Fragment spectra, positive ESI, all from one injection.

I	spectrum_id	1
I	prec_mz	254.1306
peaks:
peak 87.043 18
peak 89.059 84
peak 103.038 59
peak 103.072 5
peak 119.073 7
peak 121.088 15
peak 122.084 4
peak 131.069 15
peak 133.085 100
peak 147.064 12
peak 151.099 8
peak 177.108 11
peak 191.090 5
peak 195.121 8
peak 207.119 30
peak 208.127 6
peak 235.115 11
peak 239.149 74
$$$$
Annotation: No annotation. Eluted at 1.8 min.

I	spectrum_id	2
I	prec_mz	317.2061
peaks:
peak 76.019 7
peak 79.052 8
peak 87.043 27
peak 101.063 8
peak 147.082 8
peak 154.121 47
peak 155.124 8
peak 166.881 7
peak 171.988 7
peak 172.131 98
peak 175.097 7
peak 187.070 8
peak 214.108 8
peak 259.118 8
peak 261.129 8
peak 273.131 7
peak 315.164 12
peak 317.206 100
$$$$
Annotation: Small ions: 87.043 C4H7O2+. Eluted at 2.0 min.

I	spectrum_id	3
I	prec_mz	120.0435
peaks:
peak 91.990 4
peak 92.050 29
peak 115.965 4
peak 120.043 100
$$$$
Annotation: Likely formula C7H5NO ([M+H]+, ion C7H6NO+). This scan alone may not settle the call. Eluted at 2.1 min.
Peak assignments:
- m/z 120.043 C7H6NO+ (precursor)
- m/z 92.050 C6H6N+ loss of CO
Chance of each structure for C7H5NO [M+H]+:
- 2-Hydroxybenzonitrile, N#Cc1ccccc1O, p=30%
- Anthranil, c1ccc2nocc2c1, p=6%
- Benzisoxazole, c1ccc2oncc2c1, p=6%
- not listed, p=58%

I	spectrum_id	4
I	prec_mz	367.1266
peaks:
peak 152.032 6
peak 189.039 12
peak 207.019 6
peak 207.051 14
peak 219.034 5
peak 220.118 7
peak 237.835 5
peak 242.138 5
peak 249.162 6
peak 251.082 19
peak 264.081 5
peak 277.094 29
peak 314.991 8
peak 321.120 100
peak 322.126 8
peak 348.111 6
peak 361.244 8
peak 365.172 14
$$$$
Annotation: Ion formula probably C20H19N2O5+. This scan alone may not settle the call. Eluted at 2.1 min.

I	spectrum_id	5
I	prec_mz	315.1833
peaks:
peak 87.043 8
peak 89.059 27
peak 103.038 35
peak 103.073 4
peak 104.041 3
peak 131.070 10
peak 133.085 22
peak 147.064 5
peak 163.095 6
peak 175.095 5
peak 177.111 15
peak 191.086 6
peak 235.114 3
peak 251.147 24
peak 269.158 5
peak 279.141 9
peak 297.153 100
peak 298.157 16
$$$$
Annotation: Likely magnesium adduct ion: MgC15H31O3S+. Eluted at 2.1 min.

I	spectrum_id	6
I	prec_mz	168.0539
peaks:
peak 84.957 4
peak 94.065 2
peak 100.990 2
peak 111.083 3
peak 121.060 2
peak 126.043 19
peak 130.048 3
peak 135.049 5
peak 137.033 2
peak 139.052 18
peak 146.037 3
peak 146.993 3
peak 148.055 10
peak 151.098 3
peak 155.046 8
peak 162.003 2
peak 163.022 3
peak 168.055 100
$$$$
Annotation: Mass differences fit C2H2O to 126.043. Small ions: 94.065 C6H8N+. Eluted at 2.1 min.

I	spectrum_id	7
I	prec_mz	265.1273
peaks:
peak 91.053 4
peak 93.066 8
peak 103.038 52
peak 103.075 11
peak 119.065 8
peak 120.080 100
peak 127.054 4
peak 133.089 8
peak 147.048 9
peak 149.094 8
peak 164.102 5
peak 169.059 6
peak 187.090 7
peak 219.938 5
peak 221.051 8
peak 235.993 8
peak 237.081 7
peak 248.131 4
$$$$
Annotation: Mass differences fit C6H10O5 to 103.075. Small ions: 103.038 C4H7O3+. Eluted at 2.2 min.

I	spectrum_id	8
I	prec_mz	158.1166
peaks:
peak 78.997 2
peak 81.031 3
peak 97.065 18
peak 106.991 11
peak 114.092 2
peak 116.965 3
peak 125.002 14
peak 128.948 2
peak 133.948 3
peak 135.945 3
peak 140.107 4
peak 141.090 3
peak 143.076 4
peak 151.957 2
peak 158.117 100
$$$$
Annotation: Ion formula probably C8H16NO2+. This scan alone may not settle the call. Eluted at 2.2 min.

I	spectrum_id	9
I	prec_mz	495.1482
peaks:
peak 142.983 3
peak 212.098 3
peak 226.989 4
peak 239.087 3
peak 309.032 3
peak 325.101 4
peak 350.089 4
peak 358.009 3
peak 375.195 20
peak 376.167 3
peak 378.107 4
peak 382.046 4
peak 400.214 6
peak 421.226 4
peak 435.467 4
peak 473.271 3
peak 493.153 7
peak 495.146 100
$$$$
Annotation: Ion formula probably C19H28KN4O9+. Another ion of the same compound would help confirm this. Eluted at 2.2 min.

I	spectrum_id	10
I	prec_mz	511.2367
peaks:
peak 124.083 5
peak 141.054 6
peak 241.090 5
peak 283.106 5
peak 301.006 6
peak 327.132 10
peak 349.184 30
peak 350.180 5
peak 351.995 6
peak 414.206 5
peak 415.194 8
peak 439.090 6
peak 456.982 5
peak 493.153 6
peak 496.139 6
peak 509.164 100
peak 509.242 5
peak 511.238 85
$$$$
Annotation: Ion formula probably C20H40NaO13+. Another ion of the same compound would help confirm this. Eluted at 2.2 min.

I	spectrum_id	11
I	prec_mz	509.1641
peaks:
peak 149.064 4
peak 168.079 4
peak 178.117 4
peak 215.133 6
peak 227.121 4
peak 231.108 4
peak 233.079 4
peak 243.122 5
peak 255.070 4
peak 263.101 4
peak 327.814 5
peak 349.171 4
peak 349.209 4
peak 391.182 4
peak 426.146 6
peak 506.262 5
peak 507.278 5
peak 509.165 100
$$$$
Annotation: Ion formula probably C22H30NaO12+. This scan alone may not settle the call. Eluted at 2.3 min.

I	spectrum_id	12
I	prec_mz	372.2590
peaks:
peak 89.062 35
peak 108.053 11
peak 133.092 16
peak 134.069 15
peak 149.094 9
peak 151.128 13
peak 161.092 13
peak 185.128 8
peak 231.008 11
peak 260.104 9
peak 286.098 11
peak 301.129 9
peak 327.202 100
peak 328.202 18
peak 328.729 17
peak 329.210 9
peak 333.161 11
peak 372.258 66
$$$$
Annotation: Ion formula probably C16H38NO8+. This spectrum alone may not be enough to confirm it. Eluted at 2.3 min.

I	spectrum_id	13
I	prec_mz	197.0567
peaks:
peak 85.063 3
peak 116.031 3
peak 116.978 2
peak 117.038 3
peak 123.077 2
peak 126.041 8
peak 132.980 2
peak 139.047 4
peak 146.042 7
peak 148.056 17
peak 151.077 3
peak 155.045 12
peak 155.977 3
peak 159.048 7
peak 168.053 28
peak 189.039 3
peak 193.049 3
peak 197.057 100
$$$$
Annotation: Ion formula probably C11H10NaO2+. Another ion of the same compound would help confirm this. Eluted at 2.4 min.

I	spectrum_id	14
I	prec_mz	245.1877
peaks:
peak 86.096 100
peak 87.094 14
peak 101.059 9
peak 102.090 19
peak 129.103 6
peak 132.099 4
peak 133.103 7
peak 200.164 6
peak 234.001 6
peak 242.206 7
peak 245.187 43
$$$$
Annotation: Likely H-Ile-Leu-OH, CCC(C)C(N)C(=O)NC(CC(C)C)C(=O)O or a close isomer (C12H24N2O3, [M+H]+). Eluted at 2.4 min.
Peak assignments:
- m/z 245.187 C12H25N2O3+ (precursor)
- m/z 200.164 C11H22NO2+ loss of CH3NO
- m/z 129.103 C6H13N2O+ loss of C6H12O2
- m/z 102.090 C5H12NO+ loss of C7H13NO2
- m/z 101.059 C5H9O2+ loss of C7H16N2O
- m/z 86.096 C5H12N+ loss of C7H13NO3
Chance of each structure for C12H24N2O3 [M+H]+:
- Leucylleucine, CC(C)CC(N)C(=O)NC(CC(C)C)C(=O)O, p=30%
- H-Leu-Ile-OH, CCC(C)C(NC(=O)C(N)CC(C)C)C(=O)O, p=8%
- H-Ile-Leu-OH, CCC(C)C(N)C(=O)NC(CC(C)C)C(=O)O, p=6%
- Isoleucylisoleucine, CCC(C)C(N)C(=O)NC(C(=O)O)C(C)CC, p=4%
- not listed, p=52%

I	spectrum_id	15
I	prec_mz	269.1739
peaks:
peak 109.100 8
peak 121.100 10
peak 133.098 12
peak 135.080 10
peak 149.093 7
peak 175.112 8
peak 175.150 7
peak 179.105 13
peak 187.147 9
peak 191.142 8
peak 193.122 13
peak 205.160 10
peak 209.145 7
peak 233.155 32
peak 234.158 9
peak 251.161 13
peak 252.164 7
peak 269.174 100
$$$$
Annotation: The ion is C15H25O4+. Eluted at 2.4 min.

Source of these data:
Source: Homo sapiens
Mass spectrometer: maXis
Preparation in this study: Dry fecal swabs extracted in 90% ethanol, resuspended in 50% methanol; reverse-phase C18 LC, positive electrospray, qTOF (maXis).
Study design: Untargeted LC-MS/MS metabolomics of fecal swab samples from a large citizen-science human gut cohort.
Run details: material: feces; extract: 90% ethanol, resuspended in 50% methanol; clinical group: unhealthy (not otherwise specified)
Project: AmericanGut3K dataset
